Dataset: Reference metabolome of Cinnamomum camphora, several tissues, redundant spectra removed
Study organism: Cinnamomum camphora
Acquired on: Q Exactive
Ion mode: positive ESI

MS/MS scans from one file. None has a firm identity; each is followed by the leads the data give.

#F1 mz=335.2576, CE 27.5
55.055 22 C4H7+
57.034 24 C3H5O+
67.055 90 C5H7+
69.071 20 C5H9+
79.055 47 C6H7+
81.070 88 C6H9+
83.086 9 C6H11+
91.055 25 C7H7+
93.070 51 C7H9+
95.050 5 C6H7O+
95.086 71 C7H11+
105.070 13 C8H9+
107.086 25 C8H11+
109.101 30 C8H13+
119.086 12 C9H11+
121.101 21 C9H13+
123.117 10 C9H15+
131.085 10 C10H11+
133.101 10 C10H13+
135.117 16 C10H15+
145.101 8 C11H13+ loss of C10H22O3
147.117 6 C11H15+ loss of C10H20O3
149.132 9 C11H17+ loss of C10H18O3
161.132 6 C12H17+ loss of C9H18O3
173.133 6 C13H17+ loss of C8H18O3
243.211 6 C18H27+ loss of C3H8O3
261.221 11 C18H29O+ loss of C3H6O2
335.258 100 precursor
Tentatively the lipid MG 18:3 (C21H36O4, [M+H-H2O]+).

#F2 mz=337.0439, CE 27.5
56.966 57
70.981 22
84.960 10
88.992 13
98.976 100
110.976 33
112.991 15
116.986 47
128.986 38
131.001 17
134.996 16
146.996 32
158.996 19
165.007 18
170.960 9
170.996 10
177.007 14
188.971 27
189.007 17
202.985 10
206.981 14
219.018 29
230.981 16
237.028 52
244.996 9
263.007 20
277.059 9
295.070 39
Reads as calcium adduct ion (CaC10H17O10+).

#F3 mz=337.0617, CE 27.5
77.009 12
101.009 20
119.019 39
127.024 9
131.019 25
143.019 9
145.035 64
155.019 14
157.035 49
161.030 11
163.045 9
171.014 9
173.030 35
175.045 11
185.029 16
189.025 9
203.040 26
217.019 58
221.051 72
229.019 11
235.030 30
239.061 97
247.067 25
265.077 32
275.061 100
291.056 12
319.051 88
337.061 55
Formula candidates: C16H14N2NaO3S+ 0.12. Precursor loses H2O to 319.051, CH2O2 to 291.056, C6H8O6 to 161.030.

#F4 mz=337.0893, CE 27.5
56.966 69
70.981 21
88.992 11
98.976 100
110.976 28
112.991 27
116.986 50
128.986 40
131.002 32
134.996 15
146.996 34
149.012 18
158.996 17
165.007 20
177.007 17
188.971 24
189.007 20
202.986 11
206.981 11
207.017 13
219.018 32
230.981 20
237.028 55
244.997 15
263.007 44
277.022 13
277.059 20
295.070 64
Reads as calcium adduct ion (CaC8H22N2O8Na+).

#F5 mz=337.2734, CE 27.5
55.055 38 C4H7+
57.034 24 C3H5O+
57.071 6 C4H9+
65.039 5 C5H5+
67.055 80 C5H7+
69.071 46 C5H9+
79.055 22 C6H7+
81.070 75 C6H9+
83.086 21 C6H11+
91.055 14 C7H7+
93.070 19 C7H9+
95.086 62 C7H11+
97.065 4 C6H9O+
97.102 13 C7H13+
105.070 12 C8H9+
107.086 11 C8H11+
109.101 24 C8H13+
119.086 7 C9H11+
121.101 10 C9H13+
123.117 11 C9H15+
133.101 8 C10H13+
135.117 6 C10H15+
137.132 5 C10H17+
147.116 5 C11H15+ loss of C10H22O3
149.132 3
161.133 5 C12H17+ loss of C9H20O3
263.237 5 C18H31O+ loss of C3H6O2
337.273 100 precursor
Likely the lipid MG 18:2 (C21H38O4, [M+H-H2O]+).

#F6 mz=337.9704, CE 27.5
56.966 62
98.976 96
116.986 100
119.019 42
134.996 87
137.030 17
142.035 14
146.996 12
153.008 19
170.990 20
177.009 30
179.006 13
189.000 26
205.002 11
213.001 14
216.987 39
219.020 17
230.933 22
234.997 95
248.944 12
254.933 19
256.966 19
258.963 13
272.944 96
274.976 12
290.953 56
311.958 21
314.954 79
Likely inorganic or metal-containing ion.

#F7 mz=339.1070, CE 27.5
53.039 2
69.034 5 C4H5O+
81.034 15 C5H5O+
85.029 5 C4H5O2+
89.039 8 C7H5+
109.029 5 C6H5O2+
117.034 23 C8H5O+
145.028 56 C9H5O2+ loss of C7H14O6
149.060 8 C9H9O2+ loss of C7H10O6
177.054 100 C10H9O3+ loss of C6H10O5
195.064 2
321.096 14 C16H17O7+ loss of H2O
[M+H-H2O]+ of C16H20O9; a weak lead is HY-N2723, COc1cc(C=CC(=O)OCC2OC(O)C(O)C(O)C2O)ccc1O or something close to it. Likely class: Cinnamic acids and derivatives.
Ranked candidates for C16H20O9 [M+H-H2O]+: 0.19 HY-N2723, COc1cc(C=CC(=O)OCC2OC(O)C(O)C(O)C2O)ccc1O | 0.14 Feruloyl Hexoside, COc1cc(C=CC(=O)OC2OC(CO)C(O)C(O)C2O)ccc1O | 0.67 other

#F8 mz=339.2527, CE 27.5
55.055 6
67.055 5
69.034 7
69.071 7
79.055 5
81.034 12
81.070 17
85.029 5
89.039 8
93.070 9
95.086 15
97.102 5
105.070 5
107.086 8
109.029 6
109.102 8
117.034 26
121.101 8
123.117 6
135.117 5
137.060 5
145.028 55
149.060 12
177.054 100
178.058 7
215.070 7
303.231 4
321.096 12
Ion formula C20H35O4+; adduct and structure open.

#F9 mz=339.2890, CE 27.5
55.055 16 C4H7+
57.071 9 C4H9+
67.055 19 C5H7+
69.071 33 C5H9+
79.055 10 C6H7+
81.034 11 C5H5O+
81.070 52 C6H9+
83.086 18 C6H11+
85.065 10 C5H9O+
89.039 8 C7H5+
93.070 14 C7H9+
95.086 43 C7H11+
97.102 11 C7H13+
105.070 9 C8H9+
107.086 12 C8H11+
109.101 26 C8H13+
117.034 25
121.101 11 C9H13+
123.117 16 C9H15+
135.116 8 C10H15+
137.060 8 C8H9O2+
145.028 51
149.060 15
177.055 100
247.075 8
307.097 9
321.096 9
321.278 12 C21H37O2+ loss of H2O
Ion formula C21H39O3+; adduct and structure open.

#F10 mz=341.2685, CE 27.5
55.055 30 C4H7+
67.055 31 C5H7+
69.071 43 C5H9+
79.055 39 C6H7+
81.071 97 C6H9+
91.054 35 C7H7+
93.070 45 C7H9+
95.086 77 C7H11+
105.070 43 C8H9+
107.049 29 C7H7O+
107.086 52 C8H11+
109.101 41 C8H13+
119.086 27 C9H11+
121.101 33 C9H13+
123.117 33 C9H15+
133.101 21 C10H13+
135.080 28 C9H11O+
135.117 20 C10H15+
137.060 100 C8H9O2+
143.085 23 C11H11+ loss of C9H26O4
149.132 25 C11H17+ loss of C9H20O4
151.075 65 C9H11O2+ loss of C11H26O2
163.075 58 C10H11O2+ loss of C10H26O2
165.091 27 C10H13O2+ loss of C10H24O2
175.075 29
203.107 46
305.247 23 C20H33O2+ loss of 2 H2O
309.112 21
C20H37O4+; most likely C20H36O4 as [M+H]+. No structure assigned.

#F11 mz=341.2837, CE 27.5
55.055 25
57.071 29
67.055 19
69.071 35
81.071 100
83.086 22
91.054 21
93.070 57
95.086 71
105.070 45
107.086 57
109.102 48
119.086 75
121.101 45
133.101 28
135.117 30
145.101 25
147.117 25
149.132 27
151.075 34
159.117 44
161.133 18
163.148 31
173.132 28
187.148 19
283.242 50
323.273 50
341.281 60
Precursor loses H2O to 323.273. Low-mass fragments fit 173.132 C13H17+, 163.148 C12H19+, 161.133 C12H17+, 159.117 C12H15+, 149.132 C11H17+, 147.117 C11H15+, 145.101 C11H13+, 135.117 C10H15+, 133.101 C10H13+, 121.101 C9H13+, 119.086 C9H11+, 109.102 C8H13+, 107.086 C8H11+, 105.070 C8H9+, 95.086 C7H11+, 93.070 C7H9+, 91.054 C7H7+. Commonly read as 91.054 (benzyl or tropylium), though other structures fit.

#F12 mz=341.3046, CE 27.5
55.055 10 C4H7+
57.034 20 C3H5O+
57.071 66 C4H9+
67.055 15 C5H7+
69.071 14 C5H9+
71.086 42 C5H11+
79.055 9 C6H7+
81.071 22 C6H9+
83.086 12 C6H11+
85.102 31 C6H13+
89.060 4
91.054 9 C7H7+
93.070 5 C7H9+
95.086 30 C7H11+
97.101 12 C7H13+
105.070 4 C8H9+
109.101 14 C8H13+
111.117 5 C8H15+
119.086 9 C9H11+
123.117 5 C9H15+
136.052 4
151.075 68
165.091 6
203.106 6
217.122 4
257.153 8
285.279 4 C18H37O2+ loss of C3H4O
341.305 100 precursor
Ion formula C21H41O3+; adduct and structure open. Likely class: Glycerolipids.

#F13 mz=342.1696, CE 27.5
58.066 95 C3H8N+
191.085 9 C15H11+ loss of C5H13NO4
194.073 3
205.065 3
207.081 5 C15H11O+ loss of C5H13NO3
208.088 2
209.096 5 C15H13O+ loss of C5H11NO3
219.081 7
222.067 10 C15H10O2+•
233.060 3
235.074 3
236.083 3
237.091 14 C16H13O2+ loss of C4H11NO2
247.076 3
250.063 2
265.086 38 C17H13O3+ loss of C3H11NO
266.090 2
267.066 4
279.101 2
282.089 14 C17H14O4+•
297.112 49 C18H17O4+ loss of C2H7N
298.116 3
299.128 6 C18H19O4+ loss of C2H5N
342.170 100 precursor
Ion formula C20H24NO4+; adduct and structure open. Likely class: Aporphines.
Ranked candidates for C20H23NO4 [M+H]+: 0.30 Magnoflorine, COc1cc2c3c(c1[O-])-c1c(ccc(OC)c1O)CC3[N+](C)(C)CC2 | 0.70 other

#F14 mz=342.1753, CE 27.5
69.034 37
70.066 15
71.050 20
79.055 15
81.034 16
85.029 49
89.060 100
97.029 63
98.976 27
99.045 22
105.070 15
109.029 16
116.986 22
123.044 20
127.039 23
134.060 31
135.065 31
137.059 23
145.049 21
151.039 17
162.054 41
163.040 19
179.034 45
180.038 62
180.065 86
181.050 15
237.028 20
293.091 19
Low-mass fragments fit 135.065 C5H11O4+, 127.039 C6H7O3+, 123.044 C7H7O2+, 109.029 C6H5O2+, 105.070 C8H9+, 97.029 C5H5O2+, 89.060 C4H9O2+, 81.034 C5H5O+, 70.066 C4H8N+. Commonly read as 89.060 (polyethylene glycol unit), though other structures fit.

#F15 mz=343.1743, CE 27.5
58.066 7
61.029 5 C2H5O2+
69.034 17 C4H5O+
79.055 5 C6H7+
81.034 9 C5H5O+
81.070 11 C6H9+
83.050 6 C5H7O+
85.029 35 C4H5O2+
91.055 6 C7H7+
93.070 10 C7H9+
95.050 21 C6H7O+
97.029 14 C5H5O2+
105.070 9 C8H9+
107.049 5 C7H7O+
107.086 9 C8H11+
121.101 12 C9H13+
123.044 8 C7H7O2+
125.060 11 C7H9O2+
127.039 9 C6H7O3+
135.117 6 C10H15+
137.060 7 C8H9O2+
145.050 9 C6H9O4+ loss of C11H18O3
145.101 17 C11H13+ loss of C6H14O7
147.044 6 C9H7O2+ loss of C8H20O5
163.112 100 C11H15O+ loss of C6H12O6
181.050 7 C9H9O4+ loss of C8H18O3
181.122 19 C11H17O2+ loss of C6H10O5
343.173 9 precursor
C17H27O7+; most likely C17H26O7 as [M+H]+. No structure assigned.
Ranked candidates for C17H26O7 [M+H]+: 0.13 Jasmolone glucoside, CCC=CCC1=C(C)C(OC2OC(CO)C(O)C(O)C2O)CC1=O | 0.87 other

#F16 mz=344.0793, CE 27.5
57.034 2
61.029 4
69.034 9 C4H5O+
69.933 2
70.066 2
81.034 5 C5H5O+
85.029 24 C4H5O2+
91.055 2
97.029 9 C5H5O2+
109.028 3
119.049 3
120.044 4 C7H6NO+
127.039 6 C6H7O3+
145.049 5 C6H9O4+ loss of C8H9NO3S
147.044 20 C9H7O2+ loss of C5H11NO5S
163.039 2
164.016 100 C8H6NOS+ loss of C6H12O6
165.020 3
165.055 11 C9H9O3+ loss of C5H9NO4S
182.027 85 C8H8NO2S+ loss of C6H10O5
183.030 3
315.049 4
C14H18NO7S+; most likely C14H17NO7S as [M+H]+. No structure assigned.

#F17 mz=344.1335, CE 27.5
69.034 3
85.029 18 C4H5O2+
91.055 6 C7H7+
97.029 5 C5H5O2+
109.029 2
119.049 21 C8H7O+
123.044 4 C7H7O2+
127.039 3
145.050 4
147.044 100 C9H7O2+ loss of C6H15NO6
148.048 2
165.055 53 C9H9O3+ loss of C6H13NO5
315.049 6
[M+NH4]+ of C15H18O8; a weak lead is Coumaroyl Hexoside, O=C(C=Cc1ccc(O)cc1)OC1OC(CO)C(O)C(O)C1O or something close to it. Likely class: Cinnamic acids and derivatives.
Ranked candidates for C15H18O8 [M+NH4]+: 0.55 Coumaroyl Hexoside, O=C(C=Cc1ccc(O)cc1)OC1OC(CO)C(O)C(O)C1O | 0.05 O=C(C=Cc1ccccc1O)OC1OC(CO)C(O)C(O)C1O | 0.04 O=C(C=Cc1ccc(O)cc1)OCC1OC(O)C(O)C(O)C1O | 0.04 O=C(O)C=Cc1ccc(OC2OC(CO)C(O)C(O)C2O)cc1 | 0.32 other

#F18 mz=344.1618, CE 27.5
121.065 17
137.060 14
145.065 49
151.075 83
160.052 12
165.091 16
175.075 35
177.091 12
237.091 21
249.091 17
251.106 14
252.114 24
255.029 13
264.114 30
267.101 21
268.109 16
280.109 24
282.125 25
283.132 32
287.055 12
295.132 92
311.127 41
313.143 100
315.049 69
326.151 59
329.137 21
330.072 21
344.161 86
Low-mass fragments fit 121.065 C8H9O+.

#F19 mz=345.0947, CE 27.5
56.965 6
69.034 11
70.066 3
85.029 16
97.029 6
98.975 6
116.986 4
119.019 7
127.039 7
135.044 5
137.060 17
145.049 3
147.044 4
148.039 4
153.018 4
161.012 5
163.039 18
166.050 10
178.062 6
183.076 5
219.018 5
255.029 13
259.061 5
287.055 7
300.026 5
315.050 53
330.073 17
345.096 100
Low-mass fragments fit 127.039 C6H7O3+, 97.029 C5H5O2+, 85.029 C4H5O2+.
